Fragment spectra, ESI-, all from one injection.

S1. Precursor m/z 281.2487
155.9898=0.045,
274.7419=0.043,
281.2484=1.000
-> The ion is C18H33O2-. A better scan would help confirm this. Observed at 5.1 min. Collision energy 77.

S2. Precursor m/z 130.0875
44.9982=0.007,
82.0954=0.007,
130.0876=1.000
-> The ion is C6H12NO2-. Class: Carboxylic acids and derivatives. A better scan would help confirm this. Confidence 0.98. Observed at 5.3 min. Collision energy 77.

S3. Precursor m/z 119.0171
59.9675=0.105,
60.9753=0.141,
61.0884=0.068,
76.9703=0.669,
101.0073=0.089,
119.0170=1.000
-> Neutral losses: H2O to 101.0073, C3H6 to 76.9703. Best ion formula, uncertain: C4H7O2S-. Class: Sulfonyls. Confidence 0.51. Observed at 5.3 min. Collision energy 77.

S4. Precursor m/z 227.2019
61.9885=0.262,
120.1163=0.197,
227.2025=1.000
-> The ion is C14H27O2-. A better scan would help confirm this. Observed at 5.2 min. Collision energy 77.

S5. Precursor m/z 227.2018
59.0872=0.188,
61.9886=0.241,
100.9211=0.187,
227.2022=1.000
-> The ion is C14H27O2-. Observed at 5.3 min. Collision energy 77.

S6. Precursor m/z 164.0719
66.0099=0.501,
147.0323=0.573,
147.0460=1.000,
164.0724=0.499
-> Neutral losses: NH3 to 147.0460. Ion C9H10NO2-, likely [M-H]- of C9H11NO2; structure open. The spectrum may be mixed. Observed at 5.3 min. Collision energy 77.

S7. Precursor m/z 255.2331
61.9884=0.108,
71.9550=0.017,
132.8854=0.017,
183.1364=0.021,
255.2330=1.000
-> Best ion formula, uncertain: C16H31O2-. Observed at 5.2 min. Collision energy 77.

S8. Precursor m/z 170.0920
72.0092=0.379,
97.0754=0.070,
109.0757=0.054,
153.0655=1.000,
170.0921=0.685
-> Neutral losses: NH3 to 153.0655. Observed at 5.2 min. Collision energy 77.

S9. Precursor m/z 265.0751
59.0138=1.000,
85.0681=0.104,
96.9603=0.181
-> Best ion formula, uncertain: C10H17O6S-. Confidence 0.83. Observed at 5.2 min. Collision energy 77.

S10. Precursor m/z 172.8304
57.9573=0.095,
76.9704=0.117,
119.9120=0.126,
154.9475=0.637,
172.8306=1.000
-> Reads as inorganic or metal-containing ion. Confidence 0.80. Observed at 5.2 min. Collision energy 77.

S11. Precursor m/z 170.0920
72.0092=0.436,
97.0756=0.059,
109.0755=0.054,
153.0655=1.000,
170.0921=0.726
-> Neutral losses: NH3 to 153.0655. Observed at 5.3 min. Collision energy 77.

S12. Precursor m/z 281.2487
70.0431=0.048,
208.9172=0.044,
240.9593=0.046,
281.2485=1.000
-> Tentatively the lipid FA 18:1 (C18H34O2, [M-H]-). Observed at 5.2 min. Collision energy 77.

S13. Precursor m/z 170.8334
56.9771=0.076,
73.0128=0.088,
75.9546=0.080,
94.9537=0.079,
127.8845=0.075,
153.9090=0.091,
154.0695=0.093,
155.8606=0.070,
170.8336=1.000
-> Reads as inorganic or metal-containing ion. Confidence 0.65. Observed at 5.3 min. Collision energy 77.

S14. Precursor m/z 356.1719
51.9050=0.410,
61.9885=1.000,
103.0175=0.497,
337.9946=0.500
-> Best ion formula, uncertain: C17H26NO7-. Observed at 5.2 min. Collision energy 77.

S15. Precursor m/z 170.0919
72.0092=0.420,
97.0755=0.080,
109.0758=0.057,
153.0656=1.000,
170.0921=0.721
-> Neutral losses: NH3 to 153.0656. Observed at 5.2 min. Collision energy 77.

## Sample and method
Species: Escherichia coli
Instrument: Thermo Orbitrap Exploris 240
Sample: treatment: untreated growth control; time: 4 h; material: bacterial cell pellet; strain: clinical isolate
Dataset: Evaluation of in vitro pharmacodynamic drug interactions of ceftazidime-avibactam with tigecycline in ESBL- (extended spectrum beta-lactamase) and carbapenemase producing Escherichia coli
